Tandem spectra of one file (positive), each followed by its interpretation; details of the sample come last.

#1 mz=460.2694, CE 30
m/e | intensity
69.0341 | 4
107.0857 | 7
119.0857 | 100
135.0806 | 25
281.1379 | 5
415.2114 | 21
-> Fragments with one fitting formula: 135.0806 C9H11O+, 119.0857 C9H11+, 107.0857 C8H11+.

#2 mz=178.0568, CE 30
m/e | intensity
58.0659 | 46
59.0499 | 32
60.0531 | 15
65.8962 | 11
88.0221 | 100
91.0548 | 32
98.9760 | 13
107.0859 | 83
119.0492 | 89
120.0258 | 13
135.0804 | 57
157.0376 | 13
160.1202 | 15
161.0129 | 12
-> Not annotated.

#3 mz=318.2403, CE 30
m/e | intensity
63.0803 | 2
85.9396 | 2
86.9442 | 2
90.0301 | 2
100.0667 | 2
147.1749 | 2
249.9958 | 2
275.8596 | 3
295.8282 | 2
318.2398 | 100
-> The ion is C18H33NNaO2+. Another ion of the same compound would help confirm this.

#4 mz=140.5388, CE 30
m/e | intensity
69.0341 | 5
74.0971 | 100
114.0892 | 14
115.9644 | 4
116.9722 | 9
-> No confident match or formula.

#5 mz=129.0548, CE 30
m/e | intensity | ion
55.0186 | 22 | C3H3O+
55.0550 | 62 | C4H7+
55.9351 | 100 | 
57.0342 | 18 | C3H5O+
61.0289 | 7 | C2H5O2+
65.0552 | 6 | 
69.0342 | 65 | C4H5O+
69.9344 | 8 | 
70.9585 | 15 | 
71.0498 | 14 | C4H7O+
73.0291 | 9 | C3H5O2+
77.0568 | 6 | 
83.0497 | 99 | C5H7O+
84.0448 | 14 | 
85.0290 | 82 | C4H5O2+
88.9689 | 27 | 
98.0048 | 6 | 
106.9795 | 8 | 
107.0897 | 6 | 
111.0444 | 19 | C6H7O2+
129.0546 | 13 | C6H9O3+ (precursor)
-> The ion is C6H9O3+. Estimated probability 1.00.
Ranked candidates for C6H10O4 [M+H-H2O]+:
  Isosorbide, OC1COC2C(O)COC12 (35%)
  Glucal, OCC1OC=CC(O)C1O (6%)
  something else (59%)

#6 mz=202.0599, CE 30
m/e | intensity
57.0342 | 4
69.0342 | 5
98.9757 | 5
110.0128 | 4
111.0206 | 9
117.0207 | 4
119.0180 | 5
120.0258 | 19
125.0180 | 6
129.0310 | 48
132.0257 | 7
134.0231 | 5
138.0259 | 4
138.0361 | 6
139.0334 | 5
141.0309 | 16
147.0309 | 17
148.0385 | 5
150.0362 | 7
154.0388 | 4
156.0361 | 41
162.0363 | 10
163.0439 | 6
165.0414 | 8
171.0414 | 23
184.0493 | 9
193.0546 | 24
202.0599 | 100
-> Mass differences fit H2O to 184.0493.

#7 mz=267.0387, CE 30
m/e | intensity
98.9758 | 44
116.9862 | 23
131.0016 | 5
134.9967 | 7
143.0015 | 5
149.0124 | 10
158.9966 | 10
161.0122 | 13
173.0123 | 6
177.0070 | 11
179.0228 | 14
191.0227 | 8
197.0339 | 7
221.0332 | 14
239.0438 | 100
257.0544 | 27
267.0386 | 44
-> Reads as metal adduct ion. Estimated probability 0.75.

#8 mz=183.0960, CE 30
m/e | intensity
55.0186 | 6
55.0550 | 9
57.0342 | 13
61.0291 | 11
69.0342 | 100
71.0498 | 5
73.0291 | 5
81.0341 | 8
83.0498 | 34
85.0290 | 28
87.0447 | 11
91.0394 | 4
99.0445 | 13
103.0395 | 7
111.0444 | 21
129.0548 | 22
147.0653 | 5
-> No annotation.

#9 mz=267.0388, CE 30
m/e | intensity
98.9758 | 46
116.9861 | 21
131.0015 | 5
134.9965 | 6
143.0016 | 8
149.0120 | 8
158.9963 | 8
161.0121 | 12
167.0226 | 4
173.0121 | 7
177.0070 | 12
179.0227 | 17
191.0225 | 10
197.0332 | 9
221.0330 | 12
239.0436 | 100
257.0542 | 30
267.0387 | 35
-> Reads as metal adduct ion. Estimated probability 0.75.

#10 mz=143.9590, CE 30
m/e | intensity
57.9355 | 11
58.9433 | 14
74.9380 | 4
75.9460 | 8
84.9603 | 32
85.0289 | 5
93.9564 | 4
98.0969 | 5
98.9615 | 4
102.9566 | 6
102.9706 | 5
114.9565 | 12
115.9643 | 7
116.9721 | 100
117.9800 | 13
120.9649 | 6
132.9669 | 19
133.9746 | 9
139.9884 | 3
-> Reads as inorganic or metal-containing ion. Estimated probability 0.80.

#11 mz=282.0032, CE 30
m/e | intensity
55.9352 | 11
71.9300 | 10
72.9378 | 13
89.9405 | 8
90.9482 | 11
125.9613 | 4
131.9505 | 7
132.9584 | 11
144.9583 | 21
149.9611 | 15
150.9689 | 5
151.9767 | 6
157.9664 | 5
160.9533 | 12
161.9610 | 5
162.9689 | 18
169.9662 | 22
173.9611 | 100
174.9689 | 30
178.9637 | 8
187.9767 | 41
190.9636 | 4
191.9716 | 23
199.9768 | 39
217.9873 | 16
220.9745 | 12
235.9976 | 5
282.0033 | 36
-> Reads as inorganic or metal-containing ion. Estimated probability 0.80.

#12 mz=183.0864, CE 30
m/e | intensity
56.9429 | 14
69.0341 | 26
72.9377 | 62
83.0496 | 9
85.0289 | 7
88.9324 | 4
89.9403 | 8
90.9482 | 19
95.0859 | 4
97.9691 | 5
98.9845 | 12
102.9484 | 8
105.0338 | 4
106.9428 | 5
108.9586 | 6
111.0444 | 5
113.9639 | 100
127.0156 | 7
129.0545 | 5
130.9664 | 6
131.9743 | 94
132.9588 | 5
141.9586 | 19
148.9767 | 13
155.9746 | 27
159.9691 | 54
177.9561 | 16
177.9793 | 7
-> The ion is C6H15O6+. Some main peaks are unassigned, so the spectrum may be mixed.

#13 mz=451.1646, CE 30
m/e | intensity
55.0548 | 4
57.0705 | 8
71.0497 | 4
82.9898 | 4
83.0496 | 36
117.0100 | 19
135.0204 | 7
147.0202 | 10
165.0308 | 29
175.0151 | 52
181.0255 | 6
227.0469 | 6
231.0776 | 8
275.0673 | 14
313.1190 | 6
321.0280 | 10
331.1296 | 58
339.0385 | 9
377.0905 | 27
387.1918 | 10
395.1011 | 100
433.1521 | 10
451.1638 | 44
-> Fragments with one fitting formula: 83.0496 C5H7O+, 57.0705 C4H9+.

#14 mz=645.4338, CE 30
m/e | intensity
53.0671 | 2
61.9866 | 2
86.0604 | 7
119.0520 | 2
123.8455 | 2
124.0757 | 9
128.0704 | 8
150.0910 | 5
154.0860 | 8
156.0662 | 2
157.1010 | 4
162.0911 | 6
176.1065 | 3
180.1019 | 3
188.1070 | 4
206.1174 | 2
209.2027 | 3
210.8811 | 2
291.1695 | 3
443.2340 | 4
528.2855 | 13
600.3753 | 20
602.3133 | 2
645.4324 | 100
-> Fragments with one fitting formula: 156.0662 C7H10NO3+, 124.0757 C7H10NO+, 86.0604 C4H8NO+.

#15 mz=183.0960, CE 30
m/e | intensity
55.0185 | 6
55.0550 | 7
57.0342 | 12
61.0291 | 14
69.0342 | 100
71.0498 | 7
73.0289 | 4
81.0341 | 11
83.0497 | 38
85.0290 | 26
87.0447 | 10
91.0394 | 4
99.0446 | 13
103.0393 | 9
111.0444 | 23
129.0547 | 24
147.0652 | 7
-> Not annotated.
